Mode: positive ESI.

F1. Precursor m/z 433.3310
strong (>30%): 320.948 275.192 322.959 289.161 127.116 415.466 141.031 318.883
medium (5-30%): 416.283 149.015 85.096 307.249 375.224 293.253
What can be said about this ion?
Best ion formula, uncertain: C27H45O4+. Some main peaks are unassigned, so the spectrum may be mixed. Elutes at 79.7 min.

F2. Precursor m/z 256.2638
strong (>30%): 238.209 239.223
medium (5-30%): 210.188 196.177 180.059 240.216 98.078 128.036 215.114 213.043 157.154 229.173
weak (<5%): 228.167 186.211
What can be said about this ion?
Best ion formula, uncertain: C16H34NO+. Some main peaks are unassigned, so the spectrum may be mixed. Elutes at 80.0 min.

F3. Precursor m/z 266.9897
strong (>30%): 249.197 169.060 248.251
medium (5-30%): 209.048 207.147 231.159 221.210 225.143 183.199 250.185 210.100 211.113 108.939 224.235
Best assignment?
Reads as inorganic or metal-containing ion. This scan alone may not settle the call. Confidence 0.78. Elutes at 79.8 min.

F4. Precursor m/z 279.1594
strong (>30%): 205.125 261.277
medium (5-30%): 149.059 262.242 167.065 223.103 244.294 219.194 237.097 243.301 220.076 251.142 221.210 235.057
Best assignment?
Composition C16H23O4+; not identified further. This scan alone may not settle the call. Some main peaks are unassigned, so the spectrum may be mixed. Elutes at 79.2 min.

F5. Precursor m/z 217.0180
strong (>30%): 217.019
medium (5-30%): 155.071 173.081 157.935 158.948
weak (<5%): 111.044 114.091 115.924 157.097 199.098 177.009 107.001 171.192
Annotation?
By mass alone: 111.044 C6H7O2+. No confident formula. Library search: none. Elutes at 79.4 min.

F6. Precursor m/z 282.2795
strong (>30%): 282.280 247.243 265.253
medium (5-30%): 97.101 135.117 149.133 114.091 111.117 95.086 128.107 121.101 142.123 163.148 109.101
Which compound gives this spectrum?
Tentatively the lipid FA 18:1 amide (C18H35NO, [M+H]+). Confidence 0.61. Elutes at 80.3 min.
Annotated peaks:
- 95.086: C7H11+ (loss of C11H25NO)
- 97.101: C7H13+ (loss of C11H23NO)
- 109.101: C8H13+ (loss of C10H23NO)
- 111.117: C8H15+ (loss of C10H21NO)
- 114.091: C6H12NO+ (loss of C12H24)
- 121.101: C9H13+ (loss of C9H23NO)
- 128.107: C7H14NO+ (loss of C11H22)
- 135.117: C10H15+ (loss of C8H21NO)
- 142.123: C8H16NO+ (loss of C10H20)
- 149.133: C11H17+ (loss of C7H19NO)
- 247.243: C18H31+ (loss of H2O + NH3)
- 265.253: C18H33O+ (loss of NH3)
- 282.280: precursor

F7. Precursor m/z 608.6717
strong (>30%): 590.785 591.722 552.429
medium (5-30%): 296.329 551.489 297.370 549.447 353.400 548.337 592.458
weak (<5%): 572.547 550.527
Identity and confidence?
Reads as inorganic or metal-containing ion. Confidence 0.80. Elutes at 79.9 min.

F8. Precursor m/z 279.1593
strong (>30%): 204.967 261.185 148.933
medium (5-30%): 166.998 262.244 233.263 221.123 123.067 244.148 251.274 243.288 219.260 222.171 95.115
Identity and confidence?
Best ion formula, uncertain: C16H23O4+. Some main peaks are unassigned, so the spectrum may be mixed. Elutes at 80.2 min.

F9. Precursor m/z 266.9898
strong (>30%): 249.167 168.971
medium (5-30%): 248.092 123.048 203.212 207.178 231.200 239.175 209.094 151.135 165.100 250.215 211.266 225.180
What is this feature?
Reads as inorganic or metal-containing ion. This scan alone may not settle the call. Confidence 0.78. Elutes at 80.8 min.

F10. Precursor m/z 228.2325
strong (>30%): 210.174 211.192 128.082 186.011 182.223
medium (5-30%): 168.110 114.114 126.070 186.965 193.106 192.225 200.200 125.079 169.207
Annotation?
Best ion formula, uncertain: C14H30NO+. This scan alone may not settle the call. Some main peaks are unassigned, so the spectrum may be mixed. Elutes at 79.6 min.

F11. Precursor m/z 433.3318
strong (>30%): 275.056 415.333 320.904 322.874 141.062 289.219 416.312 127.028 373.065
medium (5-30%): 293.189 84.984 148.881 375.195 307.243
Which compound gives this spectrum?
Best ion formula, uncertain: C27H45O4+. This scan alone may not settle the call. Some main peaks are unassigned, so the spectrum may be mixed. Elutes at 80.7 min.

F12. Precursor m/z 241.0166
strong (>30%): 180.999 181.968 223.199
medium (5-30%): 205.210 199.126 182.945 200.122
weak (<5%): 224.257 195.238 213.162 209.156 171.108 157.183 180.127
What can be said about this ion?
Reads as inorganic or metal-containing ion. This scan alone may not settle the call. Confidence 0.78. Elutes at 80.6 min.

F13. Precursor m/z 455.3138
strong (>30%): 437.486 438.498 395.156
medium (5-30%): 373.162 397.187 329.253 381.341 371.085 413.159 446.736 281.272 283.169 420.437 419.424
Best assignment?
Best ion formula, uncertain: C27H44NaO4+. This scan alone may not settle the call. Elutes at 80.7 min.

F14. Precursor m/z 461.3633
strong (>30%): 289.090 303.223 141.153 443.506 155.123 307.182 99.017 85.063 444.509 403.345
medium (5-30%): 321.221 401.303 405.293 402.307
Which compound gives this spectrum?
Best ion formula, uncertain: C29H49O4+. This scan alone may not settle the call. Some main peaks are unassigned, so the spectrum may be mixed. Elutes at 80.1 min.

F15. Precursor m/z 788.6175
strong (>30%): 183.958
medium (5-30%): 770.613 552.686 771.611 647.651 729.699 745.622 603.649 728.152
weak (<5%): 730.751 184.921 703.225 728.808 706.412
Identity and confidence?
Best ion formula, uncertain: C44H87NO8P+. Elutes at 79.3 min.

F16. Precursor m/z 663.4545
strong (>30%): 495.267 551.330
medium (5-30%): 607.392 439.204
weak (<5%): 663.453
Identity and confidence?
Tentatively Tris(2,4-di-tert-butylphenyl)phosphate, CC(C)(C)c1ccc(OP(=O)(Oc2ccc(C(C)(C)C)cc2C(C)(C)C)Oc2ccc(C(C)(C)C)cc2C(C)(C)C)c(C(C)(C)C)c1 (C42H63O4P, [M+H]+). Likely class: Organic phosphoric acids and derivatives. Confidence 0.54. Elutes at 80.5 min.
Chance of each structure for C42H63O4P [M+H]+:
- 0.54 Tris(2,4-di-tert-butylphenyl)phosphate, CC(C)(C)c1ccc(OP(=O)(Oc2ccc(C(C)(C)C)cc2C(C)(C)C)Oc2ccc(C(C)(C)C)cc2C(C)(C)C)c(C(C)(C)C)c1
- 0.04 tris(3,5-ditert-butylphenyl) phosphate, CC(C)(C)c1cc(OP(=O)(Oc2cc(C(C)(C)C)cc(C(C)(C)C)c2)Oc2cc(C(C)(C)C)cc(C(C)(C)C)c2)cc(C(C)(C)C)c1
- 0.42 something else
Annotated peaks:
- 439.204: C26H32O4P+
- 495.267: C30H40O4P+ (loss of C12H24)
- 551.330: C34H48O4P+ (loss of C8H16)
- 607.392: C38H56O4P+ (loss of C4H8)
- 663.453: precursor

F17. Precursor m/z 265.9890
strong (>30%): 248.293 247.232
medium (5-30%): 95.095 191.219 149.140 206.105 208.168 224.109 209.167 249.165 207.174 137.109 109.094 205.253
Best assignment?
Reads as inorganic or metal-containing ion. This scan alone may not settle the call. Confidence 0.78. Elutes at 80.8 min.

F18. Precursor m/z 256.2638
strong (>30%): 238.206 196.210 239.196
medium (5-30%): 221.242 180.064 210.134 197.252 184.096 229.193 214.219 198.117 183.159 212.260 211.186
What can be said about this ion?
Best ion formula, uncertain: C16H34NO+. This scan alone may not settle the call. Some main peaks are unassigned, so the spectrum may be mixed. Elutes at 81.0 min.

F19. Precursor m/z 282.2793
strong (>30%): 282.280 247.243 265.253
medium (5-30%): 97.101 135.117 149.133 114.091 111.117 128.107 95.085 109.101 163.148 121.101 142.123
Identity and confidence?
Tentatively the lipid FA 18:1 amide (C18H35NO, [M+H]+). Confidence 0.61. Elutes at 79.3 min.
Annotated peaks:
- 95.085: C7H11+ (loss of C11H25NO)
- 97.101: C7H13+ (loss of C11H23NO)
- 109.101: C8H13+ (loss of C10H23NO)
- 111.117: C8H15+ (loss of C10H21NO)
- 114.091: C6H12NO+ (loss of C12H24)
- 121.101: C9H13+ (loss of C9H23NO)
- 128.107: C7H14NO+ (loss of C11H22)
- 135.117: C10H15+ (loss of C8H21NO)
- 142.123: C8H16NO+ (loss of C10H20)
- 149.133: C11H17+ (loss of C7H19NO)
- 247.243: C18H31+ (loss of H2O + NH3)
- 265.253: C18H33O+ (loss of NH3)
- 282.280: precursor

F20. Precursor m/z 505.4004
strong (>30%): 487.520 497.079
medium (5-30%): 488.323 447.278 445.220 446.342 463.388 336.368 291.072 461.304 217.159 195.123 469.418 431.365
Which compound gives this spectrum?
Best ion formula, uncertain: C30H53N2O4+. This scan alone may not settle the call. Some main peaks are unassigned, so the spectrum may be mixed. Elutes at 80.6 min.

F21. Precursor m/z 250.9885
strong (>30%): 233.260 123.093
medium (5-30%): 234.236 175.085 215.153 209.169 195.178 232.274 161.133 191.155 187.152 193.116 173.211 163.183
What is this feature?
Reads as inorganic or metal-containing ion. This scan alone may not settle the call. Confidence 0.78. Elutes at 80.0 min.

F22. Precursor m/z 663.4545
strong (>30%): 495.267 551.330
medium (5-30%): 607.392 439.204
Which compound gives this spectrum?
Tentatively Tris(2,4-di-tert-butylphenyl)phosphate, CC(C)(C)c1ccc(OP(=O)(Oc2ccc(C(C)(C)C)cc2C(C)(C)C)Oc2ccc(C(C)(C)C)cc2C(C)(C)C)c(C(C)(C)C)c1 (C42H63O4P, [M+H]+). Likely class: Organic phosphoric acids and derivatives. Confidence 0.54. Elutes at 79.5 min.
Chance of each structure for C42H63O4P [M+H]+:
- 0.54 Tris(2,4-di-tert-butylphenyl)phosphate, CC(C)(C)c1ccc(OP(=O)(Oc2ccc(C(C)(C)C)cc2C(C)(C)C)Oc2ccc(C(C)(C)C)cc2C(C)(C)C)c(C(C)(C)C)c1
- 0.04 tris(3,5-ditert-butylphenyl) phosphate, CC(C)(C)c1cc(OP(=O)(Oc2cc(C(C)(C)C)cc(C(C)(C)C)c2)Oc2cc(C(C)(C)C)cc(C(C)(C)C)c2)cc(C(C)(C)C)c1
- 0.42 something else
Annotated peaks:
- 439.204: C26H32O4P+
- 495.267: C30H40O4P+ (loss of C12H24)
- 551.330: C34H48O4P+ (loss of C8H16)
- 607.392: C38H56O4P+ (loss of C4H8)

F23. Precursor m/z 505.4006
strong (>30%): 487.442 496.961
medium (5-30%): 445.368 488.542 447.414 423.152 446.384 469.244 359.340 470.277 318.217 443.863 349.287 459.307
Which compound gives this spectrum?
Best ion formula, uncertain: C30H53N2O4+. This scan alone may not settle the call. Some main peaks are unassigned, so the spectrum may be mixed. Elutes at 79.6 min.

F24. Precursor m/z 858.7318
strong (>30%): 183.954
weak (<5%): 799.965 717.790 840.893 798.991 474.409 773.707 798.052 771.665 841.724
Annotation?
Best ion formula, uncertain: C50H101NO7P+. This ion alone may not settle the call. Some main peaks are unassigned, so the spectrum may be mixed. Elutes at 79.9 min.

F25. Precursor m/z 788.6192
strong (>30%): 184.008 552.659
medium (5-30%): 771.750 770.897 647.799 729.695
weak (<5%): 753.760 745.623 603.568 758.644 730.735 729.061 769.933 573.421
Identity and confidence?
Best ion formula, uncertain: C44H87NO8P+. This scan alone may not settle the call. Elutes at 80.5 min.

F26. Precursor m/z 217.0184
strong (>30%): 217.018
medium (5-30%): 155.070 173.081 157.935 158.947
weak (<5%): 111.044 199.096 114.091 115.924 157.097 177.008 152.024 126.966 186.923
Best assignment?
No confident formula. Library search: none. Elutes at 80.4 min.

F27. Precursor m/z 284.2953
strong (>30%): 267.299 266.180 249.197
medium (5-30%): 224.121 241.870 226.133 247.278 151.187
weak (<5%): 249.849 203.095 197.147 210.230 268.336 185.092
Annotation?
Best ion formula, uncertain: C18H38NO+. Some main peaks are unassigned, so the spectrum may be mixed. Elutes at 79.4 min.

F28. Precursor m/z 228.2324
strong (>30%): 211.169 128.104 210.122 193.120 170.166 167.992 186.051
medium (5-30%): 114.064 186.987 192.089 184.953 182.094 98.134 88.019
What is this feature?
Best ion formula, uncertain: C14H30NO+. Some main peaks are unassigned, so the spectrum may be mixed. Elutes at 80.7 min.

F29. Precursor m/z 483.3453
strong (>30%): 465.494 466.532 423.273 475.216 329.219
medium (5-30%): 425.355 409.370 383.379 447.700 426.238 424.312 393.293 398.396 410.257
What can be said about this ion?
Composition C29H48NaO4+; not identified further. This scan alone may not settle the call. Elutes at 80.0 min.

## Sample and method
Source: Homo sapiens
Instrument: LTQ Orbitrap Velos
Method: lipidomics, positive mode
Treatment: mock infection
Material: Calu-3 2B4 cells
Time: 12 hours
Dataset: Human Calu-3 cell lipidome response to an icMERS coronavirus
